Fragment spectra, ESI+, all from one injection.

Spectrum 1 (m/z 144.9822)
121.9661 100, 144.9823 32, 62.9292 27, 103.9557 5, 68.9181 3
Likely inorganic or metal-containing ion. tR 512 s.

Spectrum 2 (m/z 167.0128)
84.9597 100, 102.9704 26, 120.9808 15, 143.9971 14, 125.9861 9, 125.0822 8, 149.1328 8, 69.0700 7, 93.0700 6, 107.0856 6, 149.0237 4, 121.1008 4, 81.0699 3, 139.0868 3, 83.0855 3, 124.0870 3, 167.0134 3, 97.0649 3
Likely inorganic or metal-containing ion. tR 512 s.

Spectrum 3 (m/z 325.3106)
325.3108 100 <C21H41O2+ (precursor)>, 95.0857 44 <C7H11+>, 69.0700 43 <C5H9+>, 81.0699 36 <C6H9+>, 83.0855 36 <C6H11+>, 109.1012 33 <C8H13+>, 97.1013 28 <C7H13+>, 57.0702 25 <C4H9+>, 55.0546 23 <C4H7+>, 67.0544 20 <C5H7+>, 123.1167 13 <C9H15+>, 111.1169 12 <C8H15+>, 71.0856 12 <C5H11+>, 93.0701 12 <C7H9+>, 121.1013 11, 135.1167 10 <C10H15+ (loss of C11H26O2)>, 85.0649 10 <C5H9O+>, 149.1327 8 <C11H17+ (loss of C10H24O2)>
Likely the lipid FA 21:1 (C21H40O2, [M+H]+). tR 514 s.

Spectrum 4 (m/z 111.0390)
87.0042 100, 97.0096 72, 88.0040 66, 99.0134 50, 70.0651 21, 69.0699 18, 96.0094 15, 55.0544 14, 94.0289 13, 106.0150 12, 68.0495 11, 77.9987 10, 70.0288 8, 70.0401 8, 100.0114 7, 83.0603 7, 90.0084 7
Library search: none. Formula: undetermined. tR 514 s.

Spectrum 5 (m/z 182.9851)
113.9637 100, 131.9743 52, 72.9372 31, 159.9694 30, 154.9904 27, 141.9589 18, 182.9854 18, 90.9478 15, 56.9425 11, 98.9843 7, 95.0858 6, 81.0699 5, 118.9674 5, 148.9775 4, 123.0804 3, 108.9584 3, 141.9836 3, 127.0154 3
Likely inorganic or metal-containing ion. tR 514 s.

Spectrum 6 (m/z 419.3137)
419.3112 100 <C24H44NaO4+ (precursor)>, 149.0236 13, 71.0856 11 <C5H11+>, 57.0702 6 <C4H9+>, 85.1012 6 <C6H13+>, 81.0700 4 <C6H9+>, 95.0857 4 <C7H11+>, 67.0543 2 <C5H7+>, 109.1017 2 <C8H13+>, 69.0698 2 <C5H9+>, 401.3404 2, 319.2611 2 <C19H36NaO2+ (loss of C5H8O2)>, 121.1007 2, 93.0698 1 <C7H9+>, 55.0543 1 <C4H7+>, 123.1164 1 <C9H15+>, 135.1166 1 <C10H15+>, 347.2914 1 <C21H40NaO2+ (loss of C3H4O2)>
Likely formula C24H44O4 ([M+Na]+, ion C24H44NaO4+). tR 515 s.
Chance of each structure for C24H44O4 [M+Na]+: 1,14-dioxacyclohexacosane-2,15-dione, O=C1CCCCCCCCCCCOC(=O)CCCCCCCCCCCO1 (0.24) | [(E)-20-acetyloxyicos-11-enyl] acetate, CC(=O)OCCCCCCCCC=CCCCCCCCCCCOC(C)=O (0.07) | CCCCCCCCCCCCCCCC(O)CC1CC2CC(CC(=O)O2)O1 (0.04) | Rickiol E3, CC1CC(O)CC(O)CCCCCCCCCCCCCCCC=CC(=O)O1 (0.03) | O=C1CCCCCCCCCCCCCCCCCCCCC(=O)OCCO1 (in silico) (0.03) | not listed (0.59)

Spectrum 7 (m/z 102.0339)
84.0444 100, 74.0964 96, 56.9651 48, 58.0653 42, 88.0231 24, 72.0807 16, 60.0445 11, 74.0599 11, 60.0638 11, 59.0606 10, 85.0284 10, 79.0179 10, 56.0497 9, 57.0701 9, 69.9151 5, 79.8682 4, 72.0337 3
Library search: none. Formula: undetermined. tR 515 s.

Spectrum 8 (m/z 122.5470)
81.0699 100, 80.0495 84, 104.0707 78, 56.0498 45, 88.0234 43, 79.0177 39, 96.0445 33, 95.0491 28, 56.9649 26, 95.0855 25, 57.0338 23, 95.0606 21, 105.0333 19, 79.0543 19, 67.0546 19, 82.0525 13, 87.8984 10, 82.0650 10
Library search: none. Formula: undetermined. tR 515 s.

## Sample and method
Source given for the study: community of bacterial strains
Mass spectrometer: Q Exactive Plus
Extract: ethyl acetate
Medium: marine broth
Setting: sponge inner cup
Method: Q Exactive Plus, C18, positive mode
Material: bacterial culture ethyl acetate extract
Data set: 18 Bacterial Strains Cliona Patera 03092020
Keywords: bacteria, marine, cliona patera
